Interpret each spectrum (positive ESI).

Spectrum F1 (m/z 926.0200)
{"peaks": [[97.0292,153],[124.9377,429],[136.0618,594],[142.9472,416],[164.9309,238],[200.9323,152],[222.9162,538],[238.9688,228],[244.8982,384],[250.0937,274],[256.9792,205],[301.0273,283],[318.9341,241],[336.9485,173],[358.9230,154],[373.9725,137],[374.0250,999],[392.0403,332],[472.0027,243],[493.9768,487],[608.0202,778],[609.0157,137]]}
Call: By mass alone: 136.0618 C5H6N5+, 97.0292 C5H5O2+. Possible markers: 136.0618 (protonated adenine). No confident formula. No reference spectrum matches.

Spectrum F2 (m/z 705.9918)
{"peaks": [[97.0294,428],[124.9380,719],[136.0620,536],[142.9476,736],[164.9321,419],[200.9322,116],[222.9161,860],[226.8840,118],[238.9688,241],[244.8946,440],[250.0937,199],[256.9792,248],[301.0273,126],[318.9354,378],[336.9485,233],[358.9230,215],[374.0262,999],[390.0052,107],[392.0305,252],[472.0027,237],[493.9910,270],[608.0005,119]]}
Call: By mass alone: 136.0620 C5H6N5+. Possible markers: 136.0620 (protonated adenine). No confident formula. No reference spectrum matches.

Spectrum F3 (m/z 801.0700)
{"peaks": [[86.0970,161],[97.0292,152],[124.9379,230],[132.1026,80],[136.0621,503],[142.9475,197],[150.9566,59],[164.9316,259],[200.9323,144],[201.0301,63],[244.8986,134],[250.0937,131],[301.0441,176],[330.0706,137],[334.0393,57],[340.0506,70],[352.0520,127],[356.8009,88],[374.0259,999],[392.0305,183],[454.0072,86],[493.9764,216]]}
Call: By mass alone: 136.0621 C5H6N5+, 132.1026 C6H14NO2+, 97.0292 C5H5O2+, 86.0970 C5H12N+. Possible markers: 136.0621 (protonated adenine), 86.0970 (leucine or isoleucine immonium). No confident formula. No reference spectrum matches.

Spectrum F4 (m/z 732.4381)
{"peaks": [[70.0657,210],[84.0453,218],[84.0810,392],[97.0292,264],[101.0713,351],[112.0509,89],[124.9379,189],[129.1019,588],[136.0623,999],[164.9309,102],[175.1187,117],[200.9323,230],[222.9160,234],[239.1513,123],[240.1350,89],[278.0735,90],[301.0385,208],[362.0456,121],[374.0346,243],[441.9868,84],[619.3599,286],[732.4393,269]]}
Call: By mass alone: 101.0713 C4H9N2O+, 97.0292 C5H5O2+, 84.0810 C5H10N+, 70.0657 C4H8N+. Possible markers: 84.0810 (lysine or pipecolate immonium), 70.0657 (proline immonium). No confident formula. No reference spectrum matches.

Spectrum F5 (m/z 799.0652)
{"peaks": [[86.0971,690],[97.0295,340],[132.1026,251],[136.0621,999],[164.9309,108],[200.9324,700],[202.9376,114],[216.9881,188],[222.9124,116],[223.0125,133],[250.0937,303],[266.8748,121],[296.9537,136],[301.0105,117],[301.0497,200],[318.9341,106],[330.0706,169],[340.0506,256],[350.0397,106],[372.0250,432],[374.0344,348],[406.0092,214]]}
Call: By mass alone: 132.1026 C6H14NO2+, 86.0971 C5H12N+. Possible markers: 86.0971 (leucine or isoleucine immonium). No confident formula. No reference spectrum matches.

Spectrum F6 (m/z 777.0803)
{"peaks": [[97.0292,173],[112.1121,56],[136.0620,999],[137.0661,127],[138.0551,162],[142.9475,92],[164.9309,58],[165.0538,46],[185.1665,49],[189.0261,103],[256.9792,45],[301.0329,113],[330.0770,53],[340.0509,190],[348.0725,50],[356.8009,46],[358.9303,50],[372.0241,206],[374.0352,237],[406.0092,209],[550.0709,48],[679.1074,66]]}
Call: By mass alone: 138.0551 C7H8NO2+, 136.0620 C5H6N5+, 112.1121 C7H14N+, 97.0292 C5H5O2+. Possible markers: 136.0620 (protonated adenine). No confident formula. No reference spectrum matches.

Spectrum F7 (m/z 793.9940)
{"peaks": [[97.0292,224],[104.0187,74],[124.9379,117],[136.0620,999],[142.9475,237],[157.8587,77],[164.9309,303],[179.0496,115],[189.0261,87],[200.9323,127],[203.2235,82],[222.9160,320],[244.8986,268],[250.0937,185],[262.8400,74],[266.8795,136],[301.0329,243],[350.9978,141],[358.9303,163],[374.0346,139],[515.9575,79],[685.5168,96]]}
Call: By mass alone: 136.0620 C5H6N5+, 97.0292 C5H5O2+. Possible markers: 136.0620 (protonated adenine). No confident formula. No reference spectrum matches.

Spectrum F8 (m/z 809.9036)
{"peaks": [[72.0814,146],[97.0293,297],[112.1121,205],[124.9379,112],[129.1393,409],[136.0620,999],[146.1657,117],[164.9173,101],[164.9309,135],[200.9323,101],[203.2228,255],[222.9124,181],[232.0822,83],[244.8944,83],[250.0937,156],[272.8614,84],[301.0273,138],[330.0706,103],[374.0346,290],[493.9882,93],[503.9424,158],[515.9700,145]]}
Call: By mass alone: 146.1657 C7H20N3+, 136.0620 C5H6N5+, 129.1393 C7H17N2+, 112.1121 C7H14N+, 72.0814 C4H10N+. Possible markers: 136.0620 (protonated adenine). No confident formula. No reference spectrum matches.

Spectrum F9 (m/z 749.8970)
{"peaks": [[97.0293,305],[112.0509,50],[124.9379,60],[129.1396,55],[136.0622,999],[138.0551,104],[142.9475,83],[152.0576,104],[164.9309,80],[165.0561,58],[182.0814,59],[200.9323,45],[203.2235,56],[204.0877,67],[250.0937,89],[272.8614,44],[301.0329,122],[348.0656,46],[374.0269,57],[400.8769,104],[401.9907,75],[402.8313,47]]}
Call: By mass alone: 138.0551 C7H8NO2+, 97.0293 C5H5O2+. No confident formula. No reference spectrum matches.

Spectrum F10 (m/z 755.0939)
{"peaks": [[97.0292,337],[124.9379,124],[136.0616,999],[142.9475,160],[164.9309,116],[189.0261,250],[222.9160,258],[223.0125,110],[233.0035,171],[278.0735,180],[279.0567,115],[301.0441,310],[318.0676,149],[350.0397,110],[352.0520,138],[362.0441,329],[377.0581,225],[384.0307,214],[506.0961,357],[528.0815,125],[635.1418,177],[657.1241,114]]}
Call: By mass alone: 97.0292 C5H5O2+. No confident formula. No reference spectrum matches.

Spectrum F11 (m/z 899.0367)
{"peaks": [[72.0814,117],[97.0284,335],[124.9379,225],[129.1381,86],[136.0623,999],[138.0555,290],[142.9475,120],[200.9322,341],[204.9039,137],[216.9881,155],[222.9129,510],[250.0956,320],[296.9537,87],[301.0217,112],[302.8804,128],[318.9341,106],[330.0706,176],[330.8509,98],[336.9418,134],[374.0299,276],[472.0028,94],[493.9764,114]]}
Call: By mass alone: 138.0555 C7H8NO2+, 129.1381 C7H17N2+, 97.0284 C5H5O2+, 72.0814 C4H10N+. No confident formula. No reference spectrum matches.

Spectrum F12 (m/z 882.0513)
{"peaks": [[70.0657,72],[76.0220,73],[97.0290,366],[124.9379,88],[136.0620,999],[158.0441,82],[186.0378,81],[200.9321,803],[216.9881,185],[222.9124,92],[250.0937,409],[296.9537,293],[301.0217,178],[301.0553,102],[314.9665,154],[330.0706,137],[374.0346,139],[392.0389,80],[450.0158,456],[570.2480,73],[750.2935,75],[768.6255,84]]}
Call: By mass alone: 136.0620 C5H6N5+, 97.0290 C5H5O2+, 70.0657 C4H8N+. Possible markers: 136.0620 (protonated adenine). No confident formula. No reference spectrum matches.

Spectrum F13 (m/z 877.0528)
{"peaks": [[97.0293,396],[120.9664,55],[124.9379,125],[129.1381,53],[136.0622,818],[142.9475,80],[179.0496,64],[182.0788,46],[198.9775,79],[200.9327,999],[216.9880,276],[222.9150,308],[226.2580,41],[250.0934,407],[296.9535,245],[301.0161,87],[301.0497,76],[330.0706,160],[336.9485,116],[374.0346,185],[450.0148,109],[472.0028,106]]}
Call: By mass alone: 129.1381 C7H17N2+, 97.0293 C5H5O2+. No confident formula. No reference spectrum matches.

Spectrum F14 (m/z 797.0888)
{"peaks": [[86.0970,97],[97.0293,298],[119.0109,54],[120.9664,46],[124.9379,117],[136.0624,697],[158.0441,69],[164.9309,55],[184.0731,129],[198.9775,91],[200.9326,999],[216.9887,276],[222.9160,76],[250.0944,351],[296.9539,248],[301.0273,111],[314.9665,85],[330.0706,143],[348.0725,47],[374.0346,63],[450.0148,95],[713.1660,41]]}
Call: By mass alone: 97.0293 C5H5O2+, 86.0970 C5H12N+. No confident formula. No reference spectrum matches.

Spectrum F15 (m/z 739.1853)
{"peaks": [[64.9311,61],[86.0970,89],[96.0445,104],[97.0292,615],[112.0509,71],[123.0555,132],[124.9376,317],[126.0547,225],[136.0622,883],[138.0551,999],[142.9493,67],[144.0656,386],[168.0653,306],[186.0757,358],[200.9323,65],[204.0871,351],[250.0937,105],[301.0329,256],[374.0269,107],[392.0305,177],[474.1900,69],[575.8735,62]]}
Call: By mass alone: 144.0656 C6H10NO3+, 138.0551 C7H8NO2+, 123.0555 C6H7N2O+, 97.0292 C5H5O2+, 96.0445 C5H6NO+, 86.0970 C5H12N+. No confident formula. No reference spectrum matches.

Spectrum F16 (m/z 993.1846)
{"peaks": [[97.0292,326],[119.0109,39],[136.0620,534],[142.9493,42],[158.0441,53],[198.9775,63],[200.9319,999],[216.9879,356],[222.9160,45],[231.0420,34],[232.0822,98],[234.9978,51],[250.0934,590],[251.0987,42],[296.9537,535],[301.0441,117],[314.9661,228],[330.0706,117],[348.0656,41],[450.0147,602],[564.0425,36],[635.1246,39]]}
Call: By mass alone: 136.0620 C5H6N5+, 97.0292 C5H5O2+. Possible markers: 136.0620 (protonated adenine). No confident formula. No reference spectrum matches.

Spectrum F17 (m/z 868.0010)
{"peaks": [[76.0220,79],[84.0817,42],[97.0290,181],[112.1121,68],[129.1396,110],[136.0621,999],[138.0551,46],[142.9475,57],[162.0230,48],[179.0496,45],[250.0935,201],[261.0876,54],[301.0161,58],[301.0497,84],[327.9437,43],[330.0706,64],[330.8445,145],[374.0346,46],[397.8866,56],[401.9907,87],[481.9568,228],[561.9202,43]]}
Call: By mass alone: 112.1121 C7H14N+, 97.0290 C5H5O2+. No confident formula. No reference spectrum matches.

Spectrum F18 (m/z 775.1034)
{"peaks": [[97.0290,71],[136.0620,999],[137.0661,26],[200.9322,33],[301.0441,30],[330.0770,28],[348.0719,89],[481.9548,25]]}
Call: By mass alone: 136.0620 C5H6N5+, 97.0290 C5H5O2+. Possible markers: 136.0620 (protonated adenine). No confident formula. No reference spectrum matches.

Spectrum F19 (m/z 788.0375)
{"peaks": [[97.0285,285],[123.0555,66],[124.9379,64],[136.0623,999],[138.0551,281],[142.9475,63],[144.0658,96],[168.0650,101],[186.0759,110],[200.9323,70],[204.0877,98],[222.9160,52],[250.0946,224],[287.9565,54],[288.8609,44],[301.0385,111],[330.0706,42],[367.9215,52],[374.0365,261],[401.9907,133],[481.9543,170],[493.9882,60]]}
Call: By mass alone: 144.0658 C6H10NO3+, 138.0551 C7H8NO2+, 123.0555 C6H7N2O+, 97.0285 C5H5O2+. No confident formula. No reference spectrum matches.

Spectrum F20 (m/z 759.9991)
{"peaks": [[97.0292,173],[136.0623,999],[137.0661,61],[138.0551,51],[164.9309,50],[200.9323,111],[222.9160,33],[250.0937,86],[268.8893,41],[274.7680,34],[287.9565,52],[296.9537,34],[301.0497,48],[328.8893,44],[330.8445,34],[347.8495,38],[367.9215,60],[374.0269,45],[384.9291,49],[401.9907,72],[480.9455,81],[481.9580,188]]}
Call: By mass alone: 138.0551 C7H8NO2+, 97.0292 C5H5O2+. No confident formula. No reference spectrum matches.

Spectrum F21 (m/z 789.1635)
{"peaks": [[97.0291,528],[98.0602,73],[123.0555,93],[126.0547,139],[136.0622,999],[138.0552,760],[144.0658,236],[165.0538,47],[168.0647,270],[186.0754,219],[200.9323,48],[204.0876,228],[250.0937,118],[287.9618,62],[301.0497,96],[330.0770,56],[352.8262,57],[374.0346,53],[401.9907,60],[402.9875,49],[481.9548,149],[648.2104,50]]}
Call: By mass alone: 144.0658 C6H10NO3+, 138.0552 C7H8NO2+, 123.0555 C6H7N2O+, 98.0602 C5H8NO+, 97.0291 C5H5O2+. No confident formula. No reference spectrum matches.

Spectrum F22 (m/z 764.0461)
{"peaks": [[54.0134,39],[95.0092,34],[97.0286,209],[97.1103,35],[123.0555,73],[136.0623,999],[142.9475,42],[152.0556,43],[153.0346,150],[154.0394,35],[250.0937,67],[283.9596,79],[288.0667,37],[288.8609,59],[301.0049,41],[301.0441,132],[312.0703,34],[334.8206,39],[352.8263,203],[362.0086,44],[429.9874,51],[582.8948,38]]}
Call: By mass alone: 123.0555 C6H7N2O+, 97.0286 C5H5O2+. No confident formula. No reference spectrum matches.

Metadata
Study organism: Rattus norvegicus
Instrument: Thermo Q Exactive HF-X Orbitrap
Preparation in this study: Cells washed with PBS, quenched in methanol, extracted with methanol:water 4:1 by freeze-thaw, reconstituted in methanol:water 7:3. HSS T3 reversed-phase UPLC, Q Exactive HF-X, positive and negative ESI, full scan m/z 75-1000 with data-dependent MS2.
This injection: method: positive ion mode, reversed phase HSS T3; chromatography: Reversed phase; ACQUITY UPLC HSS T3 (100 x 2.1mm,1.8um); material: Rat H9C2 cell line
Title: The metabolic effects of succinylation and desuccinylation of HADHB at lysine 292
